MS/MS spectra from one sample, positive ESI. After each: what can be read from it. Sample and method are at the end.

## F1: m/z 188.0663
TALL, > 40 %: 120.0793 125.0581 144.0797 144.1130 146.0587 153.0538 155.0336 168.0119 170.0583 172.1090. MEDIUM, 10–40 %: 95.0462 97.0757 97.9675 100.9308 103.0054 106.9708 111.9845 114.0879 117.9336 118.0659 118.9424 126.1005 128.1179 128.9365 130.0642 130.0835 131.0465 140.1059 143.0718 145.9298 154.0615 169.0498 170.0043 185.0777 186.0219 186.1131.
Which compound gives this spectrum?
Composition C9H11NNaO2+; not identified further. Another ion of the same compound would help confirm this. Elutes at 269 s.

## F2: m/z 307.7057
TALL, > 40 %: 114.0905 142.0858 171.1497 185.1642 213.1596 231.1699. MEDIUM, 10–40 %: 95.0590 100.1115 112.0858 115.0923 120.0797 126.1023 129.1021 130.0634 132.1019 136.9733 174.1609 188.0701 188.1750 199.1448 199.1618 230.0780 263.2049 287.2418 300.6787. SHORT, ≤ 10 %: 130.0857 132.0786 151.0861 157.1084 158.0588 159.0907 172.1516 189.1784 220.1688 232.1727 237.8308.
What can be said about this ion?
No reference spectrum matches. Formula: undetermined. Low-mass fragments fit 100.1115 C6H14N+. Elutes at 272 s.

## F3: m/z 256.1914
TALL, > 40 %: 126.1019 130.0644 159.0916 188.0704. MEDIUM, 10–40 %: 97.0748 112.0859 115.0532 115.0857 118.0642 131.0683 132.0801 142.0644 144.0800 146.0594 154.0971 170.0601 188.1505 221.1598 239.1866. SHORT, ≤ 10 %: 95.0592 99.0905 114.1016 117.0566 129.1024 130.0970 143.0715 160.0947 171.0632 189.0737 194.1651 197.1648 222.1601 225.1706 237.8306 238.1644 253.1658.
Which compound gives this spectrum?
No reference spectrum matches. Formula: undetermined. Elutes at 274 s.

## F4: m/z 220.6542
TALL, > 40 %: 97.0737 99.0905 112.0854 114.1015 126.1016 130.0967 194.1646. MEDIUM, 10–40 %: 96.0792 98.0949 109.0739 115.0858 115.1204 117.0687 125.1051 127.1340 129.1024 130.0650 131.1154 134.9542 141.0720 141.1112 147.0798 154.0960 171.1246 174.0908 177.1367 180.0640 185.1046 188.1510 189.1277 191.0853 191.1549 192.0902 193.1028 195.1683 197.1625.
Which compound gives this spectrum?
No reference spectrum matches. Formula: undetermined. Elutes at 282 s.

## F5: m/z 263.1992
TALL, > 40 %: 131.0485 [C9H7O+] 146.0598. MEDIUM, 10–40 %: 103.0531 [C8H7+] 112.0859 115.0851 126.1015 130.0643 138.0663 151.0379 159.0909 170.0596 188.0704 256.2124 263.2024. SHORT, ≤ 10 %: 95.0591 97.0747 114.1013 116.0877 118.0643 120.0806 128.0484 130.0964 132.0520 132.0794 140.0818 144.1140 148.0383 174.0545 188.1532 203.1532 221.1581 225.1703 237.8316 239.1848 249.1613 253.1646.
Which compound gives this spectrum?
Best ion formula, uncertain: C17H27O2+. This scan alone may not settle the call. Elutes at 283 s.

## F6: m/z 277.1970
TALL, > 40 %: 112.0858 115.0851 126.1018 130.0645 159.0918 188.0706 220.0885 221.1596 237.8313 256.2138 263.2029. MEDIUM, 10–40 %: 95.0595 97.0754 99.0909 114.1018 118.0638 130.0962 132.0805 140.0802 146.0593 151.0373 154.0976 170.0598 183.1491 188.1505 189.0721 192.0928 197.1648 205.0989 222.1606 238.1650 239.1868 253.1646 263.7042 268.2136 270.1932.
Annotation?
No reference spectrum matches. Formula: undetermined. Low-mass fragments fit 115.0851 C5H11N2O+, 99.0909 C5H11N2+. Elutes at 284 s.

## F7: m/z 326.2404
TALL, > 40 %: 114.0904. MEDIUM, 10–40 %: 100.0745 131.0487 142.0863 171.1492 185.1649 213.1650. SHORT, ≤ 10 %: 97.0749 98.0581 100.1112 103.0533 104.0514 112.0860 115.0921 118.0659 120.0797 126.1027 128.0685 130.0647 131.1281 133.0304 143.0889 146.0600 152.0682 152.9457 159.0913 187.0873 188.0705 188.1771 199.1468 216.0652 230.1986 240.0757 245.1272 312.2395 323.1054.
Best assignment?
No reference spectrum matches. Candidate ion formulas, none certain: C17H32N3O3+ 0.25. Elutes at 287 s.

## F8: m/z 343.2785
TALL, > 40 %: 155.0605 [C10H7N2+] 240.0770 343.2806 [C16H35N6O2+ (precursor)]. MEDIUM, 10–40 %: 95.0595 [C5H7N2+] 105.0314 105.0662 [C3H9N2O2+] 112.0845 [C5H10N3+] 114.0905 [C6H12NO+] 115.0854 [C5H11N2O+] 117.0690 [C9H9+] 118.0662 [C8H8N+] 120.0792 [C8H10N+] 128.1061 [C7H14NO+] 129.0696 [C10H9+] 130.0651 [C9H8N+] 134.0243 [C7H4NO2+] 134.9567 142.0975 [C6H12N3O+] 146.0596 [C9H8NO+] 156.0646 159.0912 [C10H11N2+] 162.9853 170.0598 [C11H8NO+] 181.1081 [C8H13N4O+] 183.1476 [C10H19N2O+] 185.1640 [C10H21N2O+] 188.0712 [C11H10NO2+] 188.0917 188.1745 [C9H22N3O+] 211.1441 [C11H19N2O2+] 212.0820 213.0844 213.1711 230.1967 [C10H24N5O+] 241.0769 325.0938.
Identity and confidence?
Best ion formula, uncertain: C16H35N6O2+. This scan alone may not settle the call. Elutes at 293 s.

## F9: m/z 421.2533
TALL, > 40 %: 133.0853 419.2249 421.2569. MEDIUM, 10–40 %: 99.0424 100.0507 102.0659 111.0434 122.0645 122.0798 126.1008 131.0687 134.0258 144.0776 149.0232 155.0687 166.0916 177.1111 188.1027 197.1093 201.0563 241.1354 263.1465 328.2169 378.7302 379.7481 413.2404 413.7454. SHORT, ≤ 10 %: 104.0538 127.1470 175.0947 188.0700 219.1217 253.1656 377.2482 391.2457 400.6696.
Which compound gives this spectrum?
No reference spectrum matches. Formula: undetermined. Low-mass fragments fit 127.1470 C9H19+, 122.0798 C4H12NO3+. Elutes at 332 s.

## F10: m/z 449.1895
TALL, > 40 %: 159.0443 [C10H7O2+] 215.1065 [C14H15O2+] 232.1335 [C14H18NO2+] 250.1435 [C14H20NO3+] 371.1595 [C20H23N2O5+ loss of C2H6O3] 449.1925 [C22H29N2O8+ (precursor)]. MEDIUM, 10–40 %: 97.0274 [C5H5O2+] 102.0665 122.0229 [C6H4NO2+] 123.0076 133.0850 [C6H13O3+] 140.0334 [C6H6NO3+] 149.0600 [C9H9O2+] 233.1179 372.1497 390.1554 [C20H24NO7+ loss of C2H5NO] 390.6613 407.1818 [C20H27N2O7+ loss of C2H2O]. SHORT, ≤ 10 %: 96.0431 [C5H6NO+] 124.0801 133.0631 [C9H9O+] 139.0511 [C6H7N2O2+] 148.0772 157.0631 [C11H9O+] 158.0442 [C6H8NO4+] 172.0615 173.0599 [C11H9O2+] 177.0542 [C10H9O3+] 187.1122 [C13H15O+] 197.0969 [C14H13O+] 216.1106 217.0814 [C8H13N2O5+] 251.1472 276.1236 [C15H18NO4+] 373.1677 391.1558.
Identity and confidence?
[M+H]+ of C22H28N2O8; a weak lead is CC(=O)NC1CC(=O)OC1C(O)C(=O)NC(CC(C)C)C1Cc2cccc(O)c2C(=O)O1 or something close to it. Elutes at 383 s.
Ranked candidates for C22H28N2O8 [M+H]+: CC(=O)NC1CC(=O)OC1C(O)C(=O)NC(CC(C)C)C1Cc2cccc(O)c2C(=O)O1: 0.42 | not listed: 0.58

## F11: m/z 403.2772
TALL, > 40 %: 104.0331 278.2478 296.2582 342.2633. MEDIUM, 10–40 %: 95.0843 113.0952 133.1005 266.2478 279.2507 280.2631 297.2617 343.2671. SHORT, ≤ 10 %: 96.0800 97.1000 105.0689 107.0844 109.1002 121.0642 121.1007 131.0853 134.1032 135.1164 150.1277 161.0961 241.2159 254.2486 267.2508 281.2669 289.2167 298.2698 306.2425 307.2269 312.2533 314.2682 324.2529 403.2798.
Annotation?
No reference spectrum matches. Candidate ion formulas, none certain: C20H39N2O6+ 0.21. Low-mass fragments fit 104.0331 C3H6NO3+. Elutes at 463 s.

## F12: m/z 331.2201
TALL, > 40 %: 97.0998 [C7H13+] 107.0844 [C8H11+] 133.0611 [C4H9N2O3+]. MEDIUM, 10–40 %: 95.0854 [C7H11+] 98.0223 [C4H4NO2+] 102.0556 [C4H8NO2+] 103.0526 [C8H7+] 105.0397 105.0701 [C8H9+] 110.0368 116.0331 [C4H6NO3+] 121.1008 [C9H13+] 123.1157 [C9H15+] 131.0141 131.0482 [C9H7O+] 131.0843 [C10H11+] 135.1180 152.0558 [C4H10NO5+] 158.0469 163.1468 [C12H19+] 164.1534 181.1578 [C12H21O+] 193.0775 198.1840 [C12H24NO+] 208.1159 [C8H18NO5+] 209.0359 227.0347 267.1193 268.1225 273.0415 285.0752 286.0793 299.0562 316.0580 329.1014. SHORT, ≤ 10 %: 227.1096.
Annotation?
Ion C16H31N2O5+, likely [M+H]+ of C16H30N2O5; structure open. This scan alone may not settle the call. Elutes at 466 s.

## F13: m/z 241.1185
TALL, > 40 %: 107.0480 [C7H7O+] 135.0435 [C8H7O2+] 165.0699 [C13H9+ loss of C3H8O2] 211.0755 [C14H11O2+ loss of C2H6] 212.0828. MEDIUM, 10–40 %: 103.0529 [C8H7+] 105.0689 [C8H9+] 115.0535 [C9H7+] 128.0619 134.0356 135.0798 [C9H11O+] 141.0692 [C11H9+] 152.0615 163.0753 [C10H11O2+ loss of C6H6] 166.0762 167.0855 [C13H11+ loss of C3H6O2] 177.0692 [C14H9+ loss of C2H8O2] 183.0807 [C13H11O+ loss of C3H6O] 194.0724 195.0800 [C14H11O+ loss of C2H6O] 197.0600 [C13H9O2+ loss of C3H8] 213.0890 241.1225 [C16H17O2+ (precursor)]. SHORT, ≤ 10 %: 108.0520 110.0350 117.0694 [C9H9+] 121.0277 [C7H5O2+] 123.0432 [C7H7O2+] 129.0681 [C10H9+] 137.0590 [C8H9O2+] 145.0637 [C10H9O+ loss of C6H8O] 153.0674 155.0848 [C12H11+ loss of C4H6O2] 176.0625 178.0755 193.0655 [C14H9O+ loss of C2H8O].
What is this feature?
Best ion formula, uncertain: C16H17O2+. Possibly formed in the source. Elutes at 487 s.

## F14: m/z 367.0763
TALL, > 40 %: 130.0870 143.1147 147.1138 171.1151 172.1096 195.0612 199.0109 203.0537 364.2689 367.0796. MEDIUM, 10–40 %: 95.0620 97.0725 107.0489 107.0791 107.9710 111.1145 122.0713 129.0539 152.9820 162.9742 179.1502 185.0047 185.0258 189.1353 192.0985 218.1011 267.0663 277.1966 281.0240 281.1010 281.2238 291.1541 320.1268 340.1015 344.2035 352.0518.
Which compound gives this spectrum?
Composition C18H16NaO7+; not identified further. Another ion of the same compound would help confirm this. Much of the strong signal is not assigned to this ion. Elutes at 488 s.

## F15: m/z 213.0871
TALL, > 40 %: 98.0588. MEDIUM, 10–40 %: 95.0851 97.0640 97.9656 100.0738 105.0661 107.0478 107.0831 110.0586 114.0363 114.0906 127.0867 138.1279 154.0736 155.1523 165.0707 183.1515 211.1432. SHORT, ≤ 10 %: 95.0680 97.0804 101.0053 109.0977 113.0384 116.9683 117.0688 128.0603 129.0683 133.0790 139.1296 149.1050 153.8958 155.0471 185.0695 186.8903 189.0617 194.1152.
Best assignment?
Best ion formula, uncertain: C14H13O2+. This scan alone may not settle the call. Much of the strong signal is not assigned to this ion. Elutes at 500 s.

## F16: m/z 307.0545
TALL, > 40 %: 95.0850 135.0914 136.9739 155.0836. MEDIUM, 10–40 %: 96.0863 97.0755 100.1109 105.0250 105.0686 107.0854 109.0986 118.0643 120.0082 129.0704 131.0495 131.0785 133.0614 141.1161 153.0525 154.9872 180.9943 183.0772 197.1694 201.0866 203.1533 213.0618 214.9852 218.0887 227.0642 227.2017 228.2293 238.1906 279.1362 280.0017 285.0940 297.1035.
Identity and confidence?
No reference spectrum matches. Formula: undetermined. Low-mass fragments fit 107.0854 C8H11+, 100.1109 C6H14N+. Elutes at 507 s.

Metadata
Sample origin: Photorhabdus or Xenorhabdus
Acquired on: impact
Preparation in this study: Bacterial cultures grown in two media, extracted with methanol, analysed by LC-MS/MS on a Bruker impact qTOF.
Method: Bruker impact qTOF LC-MS/MS
Material: bacterial culture extract
Extract: methanol
Study: PhotoXeno Thai screen
MassIVE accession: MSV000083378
